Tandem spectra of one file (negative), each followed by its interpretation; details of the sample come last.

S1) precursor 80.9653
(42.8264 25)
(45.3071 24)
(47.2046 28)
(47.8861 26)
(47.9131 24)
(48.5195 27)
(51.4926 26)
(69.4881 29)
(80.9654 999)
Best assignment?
Composition HO3S-; not identified further. May be an in-source fragment. Retention 2.5 min. Collision energy 77.

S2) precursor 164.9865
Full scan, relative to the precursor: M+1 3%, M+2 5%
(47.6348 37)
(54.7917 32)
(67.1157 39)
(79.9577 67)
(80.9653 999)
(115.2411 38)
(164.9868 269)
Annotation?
C4H5O5S-; most likely C4H6O5S as [M-H]-. No structure assigned. This scan alone may not settle the call. Estimated probability 0.92. Retention 2.8 min. Collision energy 77.
Assigned peaks: 164.9868 C4H5O5S- precursor; 80.9653 HO3S- (C4H4O2 lost)
Chance of each structure for C4H6O5S [M-H]-: 5-oxooxolane-3-sulfonic acid, O=C1CC(S(=O)(=O)O)CO1 (18%); 5-oxooxolane-2-sulfonic acid, O=C1CCC(S(=O)(=O)O)O1 (9%); 2-oxooxolane-3-sulfonic acid, O=C1OCCC1S(=O)(=O)O (4%); other (69%)

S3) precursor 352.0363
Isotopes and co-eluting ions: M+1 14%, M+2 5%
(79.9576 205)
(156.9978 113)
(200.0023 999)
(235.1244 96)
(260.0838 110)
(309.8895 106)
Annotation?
Not annotated. Retention 3.7 min. Collision energy 77.

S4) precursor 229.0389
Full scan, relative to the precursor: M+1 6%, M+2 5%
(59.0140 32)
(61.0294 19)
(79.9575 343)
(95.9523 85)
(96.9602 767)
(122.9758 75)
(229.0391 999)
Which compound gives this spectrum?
Likely calcium adduct ion: CaC8H13O5-. Estimated probability 0.87. Retention 2.8 min. Collision energy 77.

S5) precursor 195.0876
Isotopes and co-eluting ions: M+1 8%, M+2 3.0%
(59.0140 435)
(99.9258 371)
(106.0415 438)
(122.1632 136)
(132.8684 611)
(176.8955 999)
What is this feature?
No confident match or formula. Retention 3.0 min. Collision energy 77.

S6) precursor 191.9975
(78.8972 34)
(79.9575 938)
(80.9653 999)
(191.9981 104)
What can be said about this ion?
C5H6NO5S-; most likely C5H7NO5S as [M-H]-. No structure assigned. Estimated probability 0.88. The spectrum may be mixed. Retention 2.5 min. Collision energy 77.
Assigned peaks: 191.9981 C5H6NO5S- precursor; 80.9653 HO3S-

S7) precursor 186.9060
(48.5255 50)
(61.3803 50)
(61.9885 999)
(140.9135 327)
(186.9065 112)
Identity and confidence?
Likely inorganic or metal-containing ion. Estimated probability 0.80. Retention 3.1 min. Collision energy 77.

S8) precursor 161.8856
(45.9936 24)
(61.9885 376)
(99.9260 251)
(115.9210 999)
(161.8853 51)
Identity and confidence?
Likely inorganic or metal-containing ion. Estimated probability 0.65. The spectrum may be mixed. Retention 3.2 min. Collision energy 77.

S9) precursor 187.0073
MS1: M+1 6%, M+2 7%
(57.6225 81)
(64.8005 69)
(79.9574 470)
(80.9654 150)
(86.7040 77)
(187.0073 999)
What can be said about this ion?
C7H7O4S-; most likely C7H8O4S as [M-H]-. No structure assigned. This scan alone may not settle the call. Estimated probability 0.83. Retention 2.6 min. Collision energy 77.
Assigned peaks: 187.0073 C7H7O4S- precursor; 80.9654 HO3S-
Chance of each structure for C7H8O4S [M-H]-: o-cresol sulfate, Cc1ccccc1OS(=O)(=O)O (7%); 1-methyl-4-oxocyclohexa-2,5-diene-1-sulfonic acid, CC1(S(=O)(=O)O)C=CC(=O)C=C1 (4%); 6-methyl-3-oxocyclohexa-1,5-diene-1-sulfonic acid, CC1=CCC(=O)C=C1S(=O)(=O)O (4%); other (85%)

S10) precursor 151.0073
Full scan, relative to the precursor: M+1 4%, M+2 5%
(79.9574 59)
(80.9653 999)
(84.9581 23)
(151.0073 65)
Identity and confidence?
C4H7O4S-; most likely C4H8O4S as [M-H]-. No structure assigned. Estimated probability 0.88. Retention 3.0 min. Collision energy 77.
Assigned peaks: 151.0073 C4H7O4S- precursor; 80.9653 HO3S- (C4H6O lost)
Chance of each structure for C4H8O4S [M-H]-: 3-oxobutane-1-sulfonic acid, CC(=O)CCS(=O)(=O)O (9%); C=C(CO)CS(=O)(=O)O (in silico) (7%); 1-hydroxybut-2-ene-2-sulfonic acid, CC=C(CO)S(=O)(=O)O (in silico) (3%); other (81%)

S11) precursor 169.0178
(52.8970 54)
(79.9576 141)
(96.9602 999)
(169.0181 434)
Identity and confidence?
C4H9O5S-; most likely C4H10O5S as [M-H]-. No structure assigned. Estimated probability 0.90. Retention 2.8 min. Collision energy 77.
Assigned peaks: 169.0181 C4H9O5S- precursor; 96.9602 HO4S- (C4H8O lost)
Chance of each structure for C4H10O5S [M-H]-: 2,3-dihydroxybutane-1-sulfonic acid, CC(O)C(O)CS(=O)(=O)O (28%); (2-hydroxy-2-methylpropyl) hydrogen sulfate, CC(C)(O)COS(=O)(=O)O (in silico) (3%); other (69%)

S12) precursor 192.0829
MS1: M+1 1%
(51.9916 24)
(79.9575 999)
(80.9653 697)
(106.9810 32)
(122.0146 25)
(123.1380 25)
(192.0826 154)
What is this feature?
Likely calcium adduct ion: CaC10H16O-. Estimated probability 0.55. Retention 2.5 min. Collision energy 77.

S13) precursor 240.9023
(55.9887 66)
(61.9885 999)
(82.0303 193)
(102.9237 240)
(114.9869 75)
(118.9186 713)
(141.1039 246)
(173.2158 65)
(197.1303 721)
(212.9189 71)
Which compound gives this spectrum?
Unknown. The spectrum may be mixed. Retention 3.2 min. Collision energy 77.

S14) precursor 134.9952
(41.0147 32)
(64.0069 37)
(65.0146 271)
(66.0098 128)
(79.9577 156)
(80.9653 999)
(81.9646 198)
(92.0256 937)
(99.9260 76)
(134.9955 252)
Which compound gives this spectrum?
Composition C3H4NO3S-; not identified further. What was isolated is the M+1 isotope of that ion. The spectrum may be mixed. Retention 2.5 min. Collision energy 77.

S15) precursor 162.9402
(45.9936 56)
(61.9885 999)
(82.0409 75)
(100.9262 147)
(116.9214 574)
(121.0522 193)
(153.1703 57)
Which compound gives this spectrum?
No annotation. Retention 3.2 min. Collision energy 77.

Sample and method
Organism or sample type: Escherichia coli
MS platform: Thermo Orbitrap Exploris 240
Material: bacterial cell pellet
Strain: clinical isolate
Treatment: untreated growth control
Time: 0 h
Study: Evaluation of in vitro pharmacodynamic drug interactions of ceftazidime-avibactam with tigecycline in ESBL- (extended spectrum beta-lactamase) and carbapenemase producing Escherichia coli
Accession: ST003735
